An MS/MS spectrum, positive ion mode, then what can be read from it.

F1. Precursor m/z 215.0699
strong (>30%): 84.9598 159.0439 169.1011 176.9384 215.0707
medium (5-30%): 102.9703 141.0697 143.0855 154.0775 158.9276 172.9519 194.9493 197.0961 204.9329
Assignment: Mass differences fit C2H2O3 to 141.0697. Fragments with one fitting formula: 143.0855 C11H11+, 141.0697 C11H9+. No confident formula. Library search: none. RT 7.5 min.

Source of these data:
Instrument: Q Exactive
Preparation in this study: Natural product library plates analysed by LC-MS/MS, Q Exactive, positive ionisation mode.
This injection: material: natural product library plate; method: Q Exactive, positive mode
Data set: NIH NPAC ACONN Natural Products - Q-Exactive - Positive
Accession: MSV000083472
